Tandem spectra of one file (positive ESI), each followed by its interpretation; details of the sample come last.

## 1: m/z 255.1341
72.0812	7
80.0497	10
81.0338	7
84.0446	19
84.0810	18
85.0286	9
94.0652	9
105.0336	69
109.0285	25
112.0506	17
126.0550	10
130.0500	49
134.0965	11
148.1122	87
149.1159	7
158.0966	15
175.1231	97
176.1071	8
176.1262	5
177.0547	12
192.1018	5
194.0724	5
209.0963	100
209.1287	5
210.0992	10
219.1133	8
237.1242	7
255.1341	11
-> Likely formula C12H18N2O4 ([M+H]+, ion C12H19N2O4+). Observed at 48 s.
Fragment ions: 255.1341 precursor; 237.1242 C12H17N2O3+ loss of H2O; 219.1133 C12H15N2O2+ loss of 2 H2O; 209.1287 C11H17N2O2+ loss of CH2O2; 192.1018 C11H14NO2+ loss of CH5NO2; 177.0547 C10H9O3+ loss of C2H10N2O; 176.1071 C11H14NO+ loss of CH5NO3; 175.1231 C11H15N2+ loss of CH4O4; 158.0966 C11H12N+ loss of CH7NO4; 148.1122 C10H14N+ loss of C2H5NO4; 134.0965 C9H12N+ loss of C3H7NO4; 130.0500 C5H8NO3+ loss of C7H11NO; 126.0550 C6H8NO2+ loss of C6H11NO2; 109.0285 C6H5O2+ loss of C6H14N2O2; 105.0336 C7H5O+ loss of C5H14N2O3; 94.0652 C6H8N+ loss of C6H11NO4; 85.0286 C4H5O2+ loss of C8H14N2O2; 84.0810 C5H10N+ loss of C7H9NO4; 84.0446 C4H6NO+ loss of C8H13NO3; 81.0338 C5H5O+ loss of C7H14N2O3; 80.0497 C5H6N+ loss of C7H13NO4; 72.0812 C4H10N+ loss of C8H9NO4
Chance of each structure for C12H18N2O4 [M+H]+: pyrraline, NC(CCCCn1c(C=O)ccc1CO)C(=O)O (24%); other (76%)

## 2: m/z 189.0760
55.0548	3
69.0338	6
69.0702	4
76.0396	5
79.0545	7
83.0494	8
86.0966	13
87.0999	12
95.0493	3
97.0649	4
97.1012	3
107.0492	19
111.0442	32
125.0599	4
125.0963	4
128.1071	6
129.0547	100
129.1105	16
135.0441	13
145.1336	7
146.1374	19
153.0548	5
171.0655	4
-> Precursor loses 3 H2O to 135.0441, C2H4O2 to 129.0547. Low-mass fragments fit 83.0494 C5H7O+, 79.0545 C6H7+, 69.0338 C4H5O+. No formula scored well. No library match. Observed at 49 s.

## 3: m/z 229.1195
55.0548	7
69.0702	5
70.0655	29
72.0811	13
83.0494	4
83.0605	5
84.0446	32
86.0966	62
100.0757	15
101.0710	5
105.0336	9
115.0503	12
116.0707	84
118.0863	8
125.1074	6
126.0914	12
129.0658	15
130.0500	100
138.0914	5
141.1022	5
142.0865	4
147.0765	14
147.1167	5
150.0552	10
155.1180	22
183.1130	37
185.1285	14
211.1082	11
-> Likely formula C10H16N2O4 ([M+H]+, ion C10H17N2O4+). This scan alone may not settle the call. Observed at 50 s.
Fragment ions: 211.1082 C10H15N2O3+ loss of H2O; 185.1285 C9H17N2O2+ loss of CO2; 183.1130 C9H15N2O2+ loss of CH2O2; 155.1180 C8H15N2O+ loss of C2H2O3; 150.0552 C8H8NO2+ loss of C2H9NO2; 147.0765 C5H11N2O3+ loss of C5H6O; 142.0865 C7H12NO2+ loss of C3H5NO2; 141.1022 C7H13N2O+ loss of C3H4O3; 138.0914 C8H12NO+ loss of C2H5NO3; 130.0500 C5H8NO3+ loss of C5H9NO; 129.0658 C5H9N2O2+ loss of C5H8O2; 126.0914 C7H12NO+ loss of C3H5NO3; 125.1074 C7H13N2+ loss of C3H4O4; 118.0863 C5H12NO2+ loss of C5H5NO2; 116.0707 C5H10NO2+ loss of C5H7NO2; 115.0503 C4H7N2O2+ loss of C6H10O2; 105.0336 C7H5O+ loss of C3H12N2O3; 101.0710 C4H9N2O+ loss of C6H8O3; 100.0757 C5H10NO+ loss of C5H7NO3; 86.0966 C5H12N+ loss of C5H5NO4; 84.0446 C4H6NO+ loss of C6H11NO3; 83.0605 C4H7N2+ loss of C6H10O4; 83.0494 C5H7O+ loss of C5H10N2O3; 72.0811 C4H10N+ loss of C6H7NO4; 70.0655 C4H8N+ loss of C6H9NO4; 69.0702 C5H9+ loss of C5H8N2O4; 55.0548 C4H7+ loss of C6H10N2O4

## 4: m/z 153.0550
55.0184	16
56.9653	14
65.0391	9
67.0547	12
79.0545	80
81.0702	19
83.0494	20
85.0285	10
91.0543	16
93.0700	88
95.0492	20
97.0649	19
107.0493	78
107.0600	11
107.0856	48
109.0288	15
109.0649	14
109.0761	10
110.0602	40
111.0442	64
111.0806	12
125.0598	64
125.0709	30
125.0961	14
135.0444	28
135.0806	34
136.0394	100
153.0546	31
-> Composition C8H9O3+; not identified further. Observed at 53 s.
Fragment ions: 153.0546 precursor; 135.0444 C8H7O2+ loss of H2O; 125.0598 C7H9O2+ loss of CO; 111.0442 C6H7O2+ loss of C2H2O; 109.0649 C7H9O+ loss of CO2; 109.0288 C6H5O2+ loss of C2H4O; 107.0493 C7H7O+ loss of CH2O2; 97.0649 C6H9O+ loss of C2O2; 95.0492 C6H7O+ loss of C2H2O2; 91.0543 C7H7+ loss of CH2O3; 85.0285 C4H5O2+ loss of C4H4O; 83.0494 C5H7O+ loss of C3H2O2; 81.0702 C6H9+ loss of C2O3; 79.0545 C6H7+ loss of C2H2O3; 67.0547 C5H7+ loss of C3H2O3; 65.0391 C5H5+ loss of C3H4O3; 55.0184 C3H3O+ loss of C5H6O2

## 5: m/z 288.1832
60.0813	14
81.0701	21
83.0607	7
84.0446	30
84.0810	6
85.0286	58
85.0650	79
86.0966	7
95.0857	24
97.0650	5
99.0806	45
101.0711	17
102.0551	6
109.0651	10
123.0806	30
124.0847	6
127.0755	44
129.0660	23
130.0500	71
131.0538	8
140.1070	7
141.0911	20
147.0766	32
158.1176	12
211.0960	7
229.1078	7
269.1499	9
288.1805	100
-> Low-mass fragments fit 109.0651 C7H9O+, 101.0711 C4H9N2O+, 97.0650 C6H9O+, 95.0857 C7H11+, 86.0966 C5H12N+, 85.0650 C5H9O+, 85.0286 C4H5O2+, 84.0810 C5H10N+, 84.0446 C4H6NO+, 83.0607 C4H7N2+, 81.0701 C6H9+, 60.0813 C3H10N+. No formula scored well. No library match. Observed at 58 s.

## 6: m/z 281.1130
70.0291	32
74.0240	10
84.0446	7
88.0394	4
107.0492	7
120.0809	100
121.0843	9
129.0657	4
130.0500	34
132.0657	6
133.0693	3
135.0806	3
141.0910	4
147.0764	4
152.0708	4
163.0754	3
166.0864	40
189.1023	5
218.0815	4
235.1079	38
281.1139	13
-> Tentatively beta-aspartyl-phenylalanine, NC(CC(=O)NC(Cc1ccccc1)C(=O)O)C(=O)O (C13H16N2O5, [M+H]+). Observed at 58 s.
Fragment ions: 281.1139 precursor; 235.1079 C12H15N2O3+ loss of CH2O2; 189.1023 C11H13N2O+ loss of C2H4O4; 166.0864 C9H12NO2+ loss of C4H5NO3; 152.0708 C8H10NO2+ loss of C5H7NO3; 141.0910 C8H13O2+ loss of C5H4N2O3; 132.0657 C5H10NO3+ loss of C8H7NO2; 130.0500 C5H8NO3+ loss of C8H9NO2; 129.0657 C5H9N2O2+ loss of C8H8O3; 120.0809 C8H10N+ loss of C5H7NO5; 107.0492 C7H7O+ loss of C6H10N2O4; 84.0446 C4H6NO+ loss of C9H11NO4; 74.0240 C2H4NO2+; 70.0291 C3H4NO+
Chance of each structure for C13H16N2O5 [M+H]+: beta-aspartyl-phenylalanine, NC(CC(=O)NC(Cc1ccccc1)C(=O)O)C(=O)O (59%); Asp-Phe, NC(CC(=O)O)C(=O)NC(Cc1ccccc1)C(=O)O (5%); other (36%)

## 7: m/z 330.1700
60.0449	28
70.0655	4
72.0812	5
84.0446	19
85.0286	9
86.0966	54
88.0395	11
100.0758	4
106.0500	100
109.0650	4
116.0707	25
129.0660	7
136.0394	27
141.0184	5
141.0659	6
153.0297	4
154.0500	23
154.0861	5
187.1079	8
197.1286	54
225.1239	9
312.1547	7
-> Ion formula probably C19H24NO4+. Another ion of the same compound would help confirm this. Observed at 65 s.
Fragment ions: 154.0861 C8H12NO2+ loss of C11H12O2; 154.0500 C7H8NO3+ loss of C12H16O; 141.0184 C6H5O4+ loss of C13H19N; 136.0394 C7H6NO2+ loss of C12H18O2; 116.0707 C5H10NO2+; 106.0500 C3H8NO3+; 88.0395 C3H6NO2+; 86.0966 C5H12N+; 85.0286 C4H5O2+; 84.0446 C4H6NO+; 72.0812 C4H10N+; 60.0449 C2H6NO+

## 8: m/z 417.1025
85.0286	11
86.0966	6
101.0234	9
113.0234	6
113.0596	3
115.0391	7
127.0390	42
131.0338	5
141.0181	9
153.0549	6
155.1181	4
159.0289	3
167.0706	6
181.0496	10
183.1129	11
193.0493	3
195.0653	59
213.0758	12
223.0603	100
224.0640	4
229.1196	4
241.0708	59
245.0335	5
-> Ion formula probably C17H21O12+. Observed at 67 s.
Fragment ions: 241.0708 C11H13O6+ loss of C6H8O6; 223.0603 C11H11O5+ loss of C6H10O7; 213.0758 C10H13O5+; 195.0653 C10H11O4+; 181.0496 C9H9O4+; 167.0706 C9H11O3+; 153.0549 C8H9O3+; 141.0181 C6H5O4+; 131.0338 C5H7O4+; 127.0390 C6H7O3+; 115.0391 C5H7O3+; 113.0234 C5H5O3+; 101.0234 C4H5O3+; 85.0286 C4H5O2+

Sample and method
Organism or sample type: Homo sapiens
Instrument: Q Exactive
Method: C18 positive ESI, Q Exactive
Extract: methanol
Material: urine
Clinical group: healthy
Title: Amerindians UrbanizationGradient
